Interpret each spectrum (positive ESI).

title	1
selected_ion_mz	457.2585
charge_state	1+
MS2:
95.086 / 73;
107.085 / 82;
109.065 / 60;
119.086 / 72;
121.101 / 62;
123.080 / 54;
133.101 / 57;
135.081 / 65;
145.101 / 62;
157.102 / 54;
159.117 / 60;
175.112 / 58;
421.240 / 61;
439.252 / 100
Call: Best ion formula, uncertain: C27H37O6+. Confidence 0.84. RT 9.3 min.
Peaks: 175.112 C12H15O+; 159.117 C12H15+; 157.102 C12H13+; 145.101 C11H13+; 135.081 C9H11O+; 133.101 C10H13+; 123.080 C8H11O+; 121.101 C9H13+; 119.086 C9H11+; 109.065 C7H9O+; 107.085 C8H11+; 95.086 C7H11+

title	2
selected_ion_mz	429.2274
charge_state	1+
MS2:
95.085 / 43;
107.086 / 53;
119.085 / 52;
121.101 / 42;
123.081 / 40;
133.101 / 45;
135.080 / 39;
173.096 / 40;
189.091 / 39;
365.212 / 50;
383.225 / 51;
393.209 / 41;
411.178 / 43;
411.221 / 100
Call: Losses from the precursor: CH2O2 + H2O to 365.212. Small ions: 135.080 C9H11O+, 133.101 C10H13+, 123.081 C8H11O+, 121.101 C9H13+, 119.085 C9H11+, 107.086 C8H11+, 95.085 C7H11+. RT 8.3 min.

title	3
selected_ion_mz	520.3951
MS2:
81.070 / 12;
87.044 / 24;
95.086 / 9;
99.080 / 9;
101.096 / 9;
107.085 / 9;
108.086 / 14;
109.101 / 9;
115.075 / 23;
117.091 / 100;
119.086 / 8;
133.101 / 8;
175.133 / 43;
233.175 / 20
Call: Small ions: 133.101 C10H13+, 119.086 C9H11+, 117.091 C6H13O2+, 115.075 C6H11O2+, 109.101 C8H13+, 107.085 C8H11+, 101.096 C6H13O+, 99.080 C6H11O+, 95.086 C7H11+, 87.044 C4H7O2+, 81.070 C6H9+. Formula candidates: C26H54N3O7+, score 0.13. RT 10.9 min.

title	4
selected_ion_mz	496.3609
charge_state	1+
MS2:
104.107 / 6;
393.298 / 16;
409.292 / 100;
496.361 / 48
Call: Small ions: 104.107 C5H14NO+. Formula candidates: C26H51NNaO6+, score 0.08. RT 10.5 min.

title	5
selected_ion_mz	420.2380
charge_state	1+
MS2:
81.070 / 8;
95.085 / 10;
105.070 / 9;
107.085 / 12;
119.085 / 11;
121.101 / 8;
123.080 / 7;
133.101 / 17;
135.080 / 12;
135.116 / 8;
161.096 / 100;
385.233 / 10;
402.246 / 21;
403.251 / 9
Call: Best ion formula, uncertain: C23H34NO6+. Confidence 0.83. RT 10.4 min.
Peaks: 161.096 C11H13O+; 135.116 C10H15+; 135.080 C9H11O+; 133.101 C10H13+; 123.080 C8H11O+; 121.101 C9H13+; 119.085 C9H11+; 107.085 C8H11+; 105.070 C8H9+; 95.085 C7H11+; 81.070 C6H9+

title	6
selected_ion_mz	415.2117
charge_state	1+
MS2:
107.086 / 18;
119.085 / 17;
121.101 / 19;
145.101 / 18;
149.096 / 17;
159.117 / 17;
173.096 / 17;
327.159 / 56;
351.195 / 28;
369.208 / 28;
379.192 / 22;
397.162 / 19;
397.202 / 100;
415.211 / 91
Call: Likely formula C24H30O6 ([M+H]+, ion C24H31O6+). Confidence 0.72. RT 7.9 min.
Peaks: 415.211 precursor; 351.195 C23H27O3+ (CH2O2 + H2O lost); 327.159 C20H23O4+ (C4H8O2 lost); 173.096 C12H13O+; 159.117 C12H15+; 149.096 C10H13O+; 145.101 C11H13+; 121.101 C9H13+; 119.085 C9H11+; 107.086 C8H11+

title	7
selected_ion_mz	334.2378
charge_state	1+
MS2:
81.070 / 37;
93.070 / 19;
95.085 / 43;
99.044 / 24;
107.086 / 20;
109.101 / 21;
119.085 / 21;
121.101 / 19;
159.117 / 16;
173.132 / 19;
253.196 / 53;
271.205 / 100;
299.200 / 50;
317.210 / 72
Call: Likely formula C20H28O3 ([M+NH4]+, ion C20H32NO3+). Confidence 0.89. RT 10.2 min.
Peaks: 317.210 C20H29O3+ (NH3 lost); 299.200 C20H27O2+ (H2O + NH3 lost); 271.205 C19H27O+ (CH5NO2 lost); 253.196 C19H25+ (CH7NO3 lost); 173.132 C13H17+; 159.117 C12H15+; 121.101 C9H13+; 119.085 C9H11+; 109.101 C8H13+; 107.086 C8H11+; 99.044 C5H7O2+; 95.085 C7H11+; 93.070 C7H9+; 81.070 C6H9+

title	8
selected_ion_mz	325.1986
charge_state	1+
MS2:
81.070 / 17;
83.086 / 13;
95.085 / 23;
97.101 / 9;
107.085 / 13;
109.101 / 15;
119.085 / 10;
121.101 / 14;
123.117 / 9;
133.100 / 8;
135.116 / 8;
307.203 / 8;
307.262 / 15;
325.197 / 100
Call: Likely formula C16H30O5 ([M+Na]+, ion C16H30NaO5+). This ion alone may not settle the call. Confidence 0.86. RT 10.8 min.
Peaks: 325.197 precursor; 133.100 C10H13+; 123.117 C9H15+; 121.101 C9H13+; 119.085 C9H11+; 109.101 C8H13+; 107.085 C8H11+; 97.101 C7H13+; 95.085 C7H11+; 83.086 C6H11+; 81.070 C6H9+

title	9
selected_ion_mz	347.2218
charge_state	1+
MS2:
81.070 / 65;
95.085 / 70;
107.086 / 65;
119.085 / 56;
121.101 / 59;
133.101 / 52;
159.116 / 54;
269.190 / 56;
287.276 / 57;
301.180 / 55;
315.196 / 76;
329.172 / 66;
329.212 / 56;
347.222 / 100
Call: Likely formula C21H30O4 ([M+H]+, ion C21H31O4+). Confidence 0.84. RT 9.6 min.
Peaks: 347.222 precursor; 329.212 C21H29O3+ (H2O lost); 315.196 C20H27O3+ (CH4O lost); 301.180 C19H25O3+ (C2H6O lost); 269.190 C19H25O+ (C2H6O3 lost); 159.116 C12H15+; 133.101 C10H13+; 121.101 C9H13+; 119.085 C9H11+; 107.086 C8H11+; 95.085 C7H11+; 81.070 C6H9+

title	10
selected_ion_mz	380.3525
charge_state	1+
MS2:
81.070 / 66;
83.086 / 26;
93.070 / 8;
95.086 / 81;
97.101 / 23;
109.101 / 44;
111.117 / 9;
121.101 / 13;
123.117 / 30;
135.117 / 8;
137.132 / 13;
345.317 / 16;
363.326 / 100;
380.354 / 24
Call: Likely formula C24H42O2 ([M+NH4]+, ion C24H46NO2+). Confidence 0.84. RT 11.4 min.
Peaks: 380.354 precursor; 363.326 C24H43O2+ (NH3 lost); 137.132 C10H17+; 135.117 C10H15+; 123.117 C9H15+; 121.101 C9H13+; 111.117 C8H15+; 109.101 C8H13+; 97.101 C7H13+; 95.086 C7H11+; 93.070 C7H9+; 83.086 C6H11+; 81.070 C6H9+

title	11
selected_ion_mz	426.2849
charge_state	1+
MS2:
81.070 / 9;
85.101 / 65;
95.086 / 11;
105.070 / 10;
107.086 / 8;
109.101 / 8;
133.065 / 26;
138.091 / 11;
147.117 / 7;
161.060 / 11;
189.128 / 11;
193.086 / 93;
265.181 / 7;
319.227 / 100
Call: Likely formula C23H36O6 ([M+NH4]+, ion C23H40NO6+). Confidence 0.89. RT 11.0 min.
Peaks: 319.227 C20H31O3+; 265.181 C16H25O3+; 193.086 C11H13O3+; 189.128 C13H17O+; 161.060 C10H9O2+; 147.117 C11H15+; 133.065 C9H9O+; 109.101 C8H13+; 107.086 C8H11+; 105.070 C8H9+; 95.086 C7H11+; 85.101 C6H13+; 81.070 C6H9+

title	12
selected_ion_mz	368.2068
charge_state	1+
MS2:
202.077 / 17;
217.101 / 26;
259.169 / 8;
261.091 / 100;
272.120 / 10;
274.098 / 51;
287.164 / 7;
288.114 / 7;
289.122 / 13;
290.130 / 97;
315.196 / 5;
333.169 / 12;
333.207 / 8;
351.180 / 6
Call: Reads as calcium adduct ion (CaC14H33N4O3Na+). Confidence 0.52. RT 9.0 min.

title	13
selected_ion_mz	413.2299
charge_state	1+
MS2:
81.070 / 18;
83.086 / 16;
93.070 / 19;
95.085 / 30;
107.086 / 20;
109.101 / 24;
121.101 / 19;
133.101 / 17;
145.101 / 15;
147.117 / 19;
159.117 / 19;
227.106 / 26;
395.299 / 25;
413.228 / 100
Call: Best ion formula, uncertain: C23H34NaO5+. Confidence 0.58. RT 10.6 min.
Peaks: 413.228 precursor; 227.106 C15H15O2+; 159.117 C12H15+; 147.117 C11H15+; 145.101 C11H13+; 133.101 C10H13+; 121.101 C9H13+; 109.101 C8H13+; 107.086 C8H11+; 95.085 C7H11+; 93.070 C7H9+; 83.086 C6H11+; 81.070 C6H9+

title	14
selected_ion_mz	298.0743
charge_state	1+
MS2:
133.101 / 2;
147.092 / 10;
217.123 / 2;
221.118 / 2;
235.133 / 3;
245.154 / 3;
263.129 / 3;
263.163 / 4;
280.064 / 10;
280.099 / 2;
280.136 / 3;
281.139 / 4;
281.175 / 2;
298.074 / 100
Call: Losses from the precursor: H2O to 280.064. Small ions: 133.101 C10H13+. RT 7.6 min.

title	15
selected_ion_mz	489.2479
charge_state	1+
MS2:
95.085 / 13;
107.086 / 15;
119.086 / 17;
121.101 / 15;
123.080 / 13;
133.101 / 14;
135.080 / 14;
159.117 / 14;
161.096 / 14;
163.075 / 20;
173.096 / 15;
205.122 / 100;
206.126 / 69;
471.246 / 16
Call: Best ion formula, uncertain: C27H37O8+. Confidence 0.90. RT 7.8 min.
Peaks: 205.122 C13H17O2+; 173.096 C12H13O+; 163.075 C10H11O2+; 161.096 C11H13O+; 159.117 C12H15+; 135.080 C9H11O+; 133.101 C10H13+; 123.080 C8H11O+; 121.101 C9H13+; 119.086 C9H11+; 107.086 C8H11+; 95.085 C7H11+

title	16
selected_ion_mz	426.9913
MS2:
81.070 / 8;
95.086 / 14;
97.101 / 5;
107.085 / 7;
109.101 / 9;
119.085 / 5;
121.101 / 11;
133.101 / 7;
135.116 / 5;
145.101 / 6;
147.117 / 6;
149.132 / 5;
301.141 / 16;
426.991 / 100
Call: Small ions: 149.132 C11H17+, 147.117 C11H15+, 145.101 C11H13+, 135.116 C10H15+, 133.101 C10H13+, 121.101 C9H13+, 119.085 C9H11+, 109.101 C8H13+, 107.085 C8H11+, 97.101 C7H13+, 95.086 C7H11+, 81.070 C6H9+. RT 11.1 min.

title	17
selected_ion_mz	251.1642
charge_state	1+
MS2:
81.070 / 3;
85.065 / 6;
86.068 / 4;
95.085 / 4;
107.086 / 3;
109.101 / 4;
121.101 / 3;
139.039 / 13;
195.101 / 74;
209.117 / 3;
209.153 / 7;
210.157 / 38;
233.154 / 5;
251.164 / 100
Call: Likely formula C15H22O3 ([M+H]+, ion C15H23O3+). Confidence 0.89. RT 9.8 min.
Peaks: 251.164 precursor; 233.154 C15H21O2+ (H2O lost); 209.153 C13H21O2+ (C2H2O lost); 209.117 C12H17O3+ (C3H6 lost); 195.101 C11H15O3+ (C4H8 lost); 139.039 C7H7O3+; 121.101 C9H13+; 109.101 C8H13+; 107.086 C8H11+; 95.085 C7H11+; 85.065 C5H9O+; 81.070 C6H9+

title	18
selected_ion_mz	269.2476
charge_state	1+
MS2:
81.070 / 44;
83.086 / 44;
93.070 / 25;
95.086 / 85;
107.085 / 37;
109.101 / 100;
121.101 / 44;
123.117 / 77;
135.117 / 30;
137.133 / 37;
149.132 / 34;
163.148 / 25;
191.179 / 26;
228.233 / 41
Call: Likely formula C17H32O2 ([M+H]+, ion C17H33O2+). Confidence 0.87. RT 10.6 min.
Peaks: 191.179 C14H23+ (C3H10O2 lost); 137.133 C10H17+; 135.117 C10H15+; 123.117 C9H15+; 121.101 C9H13+; 109.101 C8H13+; 107.085 C8H11+; 95.086 C7H11+; 93.070 C7H9+; 83.086 C6H11+; 81.070 C6H9+

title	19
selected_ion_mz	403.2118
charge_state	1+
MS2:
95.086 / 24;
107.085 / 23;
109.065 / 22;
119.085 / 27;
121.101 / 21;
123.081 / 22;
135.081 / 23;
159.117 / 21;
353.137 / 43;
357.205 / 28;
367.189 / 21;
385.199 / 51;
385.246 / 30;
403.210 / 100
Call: Composition C23H31O6+; not identified further. Confidence 0.99. RT 9.0 min.
Peaks: 403.210 precursor; 357.205 C22H29O4+ (CH2O2 lost); 159.117 C12H15+; 135.081 C9H11O+; 123.081 C8H11O+; 121.101 C9H13+; 119.085 C9H11+; 109.065 C7H9O+; 107.085 C8H11+; 95.086 C7H11+

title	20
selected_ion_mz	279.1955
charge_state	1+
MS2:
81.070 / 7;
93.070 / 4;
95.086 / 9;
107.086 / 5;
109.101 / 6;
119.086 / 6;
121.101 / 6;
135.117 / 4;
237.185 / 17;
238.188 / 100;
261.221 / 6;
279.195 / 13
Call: Best ion formula, uncertain: C17H27O3+. Some main peaks are unassigned, so the spectrum may be mixed. RT 10.5 min.

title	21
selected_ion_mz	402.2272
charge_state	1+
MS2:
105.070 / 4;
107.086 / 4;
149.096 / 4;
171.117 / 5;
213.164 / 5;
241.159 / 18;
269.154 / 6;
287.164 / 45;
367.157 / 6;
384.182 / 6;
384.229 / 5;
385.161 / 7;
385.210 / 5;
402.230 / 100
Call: Small ions: 171.117 C13H15+, 149.096 C10H13O+, 107.086 C8H11+, 105.070 C8H9+. Formula candidates: C23H32NO5+, score 0.44. RT 7.8 min.

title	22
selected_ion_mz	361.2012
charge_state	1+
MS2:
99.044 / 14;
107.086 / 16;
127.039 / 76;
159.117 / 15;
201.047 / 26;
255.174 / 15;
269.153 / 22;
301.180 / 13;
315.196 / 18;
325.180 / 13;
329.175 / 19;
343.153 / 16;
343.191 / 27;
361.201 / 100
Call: Likely formula C21H28O5 ([M+H]+, ion C21H29O5+). Confidence 0.73. RT 8.5 min.
Peaks: 361.201 precursor; 343.191 C21H27O4+ (H2O lost); 329.175 C20H25O4+ (CH4O lost); 325.180 C21H25O3+ (2 H2O lost); 315.196 C20H27O3+ (CH2O2 lost); 301.180 C19H25O3+ (C2H4O2 lost); 269.153 C18H21O2+ (C3H8O3 lost); 255.174 C18H23O+; 159.117 C12H15+; 127.039 C6H7O3+; 107.086 C8H11+; 99.044 C5H7O2+

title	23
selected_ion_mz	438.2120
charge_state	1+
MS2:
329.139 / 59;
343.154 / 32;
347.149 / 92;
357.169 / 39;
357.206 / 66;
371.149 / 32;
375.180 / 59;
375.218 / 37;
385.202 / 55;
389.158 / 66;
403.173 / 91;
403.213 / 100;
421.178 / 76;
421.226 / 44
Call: Likely formula C22H28O8 ([M+NH4]+, ion C22H32NO8+). Confidence 0.91. RT 7.7 min.
Peaks: 375.180 C21H27O6+ (CH5NO2 lost); 371.149 C21H23O6+ (CH9NO2 lost); 357.169 C21H25O5+ (CH7NO3 lost); 347.149 C19H23O6+ (C3H9NO2 lost); 343.154 C20H23O5+ (C2H9NO3 lost); 329.139 C19H21O5+

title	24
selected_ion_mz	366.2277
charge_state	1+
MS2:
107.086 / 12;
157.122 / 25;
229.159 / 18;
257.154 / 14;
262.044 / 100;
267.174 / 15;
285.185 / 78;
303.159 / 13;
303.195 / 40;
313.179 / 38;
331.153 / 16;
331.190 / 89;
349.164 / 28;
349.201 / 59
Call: Likely formula C20H28O5 ([M+NH4]+, ion C20H32NO5+). Confidence 0.96. RT 8.3 min.
Peaks: 349.201 C20H29O5+ (NH3 lost); 331.190 C20H27O4+ (H2O + NH3 lost); 313.179 C20H25O3+ (2 H2O + NH3 lost); 303.195 C19H27O3+ (CH5NO2 lost); 303.159 C18H23O4+ (C2H9NO lost); 285.185 C19H25O2+ (CH7NO3 lost); 267.174 C19H23O+ (CH9NO4 lost); 257.154 C17H21O2+; 229.159 C16H21O+; 157.122 C9H17O2+; 107.086 C8H11+

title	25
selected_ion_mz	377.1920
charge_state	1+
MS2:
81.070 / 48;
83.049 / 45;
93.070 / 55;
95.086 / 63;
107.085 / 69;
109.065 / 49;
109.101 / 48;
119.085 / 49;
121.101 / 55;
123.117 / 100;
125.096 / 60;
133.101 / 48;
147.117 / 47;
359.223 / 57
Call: Small ions: 147.117 C11H15+, 133.101 C10H13+, 125.096 C8H13O+, 123.117 C9H15+, 121.101 C9H13+, 119.085 C9H11+, 109.101 C8H13+, 109.065 C7H9O+, 107.085 C8H11+, 95.086 C7H11+, 93.070 C7H9+, 83.049 C5H7O+, 81.070 C6H9+. Formula candidates: C16H29N2O8+, score 0.48. RT 9.8 min.

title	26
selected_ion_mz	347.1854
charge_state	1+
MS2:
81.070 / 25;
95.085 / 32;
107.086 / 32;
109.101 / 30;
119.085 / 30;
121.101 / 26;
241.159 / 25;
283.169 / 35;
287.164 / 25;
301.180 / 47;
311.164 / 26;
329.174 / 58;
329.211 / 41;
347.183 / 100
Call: Losses from the precursor: H2O to 329.174, 2 H2O to 311.164, CH2O2 to 301.180, CH2O2 + H2O to 283.169. Small ions: 121.101 C9H13+, 119.085 C9H11+, 109.101 C8H13+, 107.086 C8H11+, 95.085 C7H11+, 81.070 C6H9+. RT 9.1 min.

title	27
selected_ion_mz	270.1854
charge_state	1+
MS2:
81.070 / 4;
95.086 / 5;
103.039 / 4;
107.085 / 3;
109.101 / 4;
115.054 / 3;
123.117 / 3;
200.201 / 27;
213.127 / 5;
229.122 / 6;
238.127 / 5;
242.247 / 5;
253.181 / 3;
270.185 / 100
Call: Best ion formula, uncertain: C18H24NO+. RT 10.1 min.

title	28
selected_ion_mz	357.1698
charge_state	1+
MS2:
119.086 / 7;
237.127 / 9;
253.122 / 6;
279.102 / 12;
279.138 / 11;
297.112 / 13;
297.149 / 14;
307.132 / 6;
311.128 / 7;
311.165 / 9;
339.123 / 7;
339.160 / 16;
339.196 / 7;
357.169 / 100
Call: Composition C21H25O5+; not identified further. Confidence 0.99. RT 8.1 min.
Peaks: 357.169 precursor; 311.165 C20H23O3+ (CH2O2 lost); 311.128 C19H19O4+ (C2H6O lost); 297.149 C19H21O3+ (C2H4O2 lost); 297.112 C18H17O4+ (C3H8O lost); 279.138 C19H19O2+ (C2H6O3 lost); 279.102 C18H15O3+ (C3H10O2 lost); 253.122 C17H17O2+; 237.127 C17H17O+; 119.086 C9H11+

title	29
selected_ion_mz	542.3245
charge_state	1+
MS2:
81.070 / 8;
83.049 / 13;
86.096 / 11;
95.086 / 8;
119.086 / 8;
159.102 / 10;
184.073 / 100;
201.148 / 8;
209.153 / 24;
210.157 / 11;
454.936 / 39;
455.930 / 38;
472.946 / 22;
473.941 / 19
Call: Tentatively the lipid LPC 20:5 (C28H48NO7P, [M+H]+). Confidence 0.58. RT 9.7 min.
Peaks: 209.153 C13H21O2+; 201.148 C11H21O3+; 184.073 C5H15NO4P+; 159.102 C8H15O3+; 119.086 C9H11+; 95.086 C7H11+; 86.096 C5H12N+; 83.049 C5H7O+; 81.070 C6H9+

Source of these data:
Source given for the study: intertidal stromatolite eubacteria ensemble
Mass spectrometer: Q Exactive
Extract: methanol (100%)
Setting: stromatolite barrage pool
Site: S1
Material: pool water (dissolved organic matter)
Method: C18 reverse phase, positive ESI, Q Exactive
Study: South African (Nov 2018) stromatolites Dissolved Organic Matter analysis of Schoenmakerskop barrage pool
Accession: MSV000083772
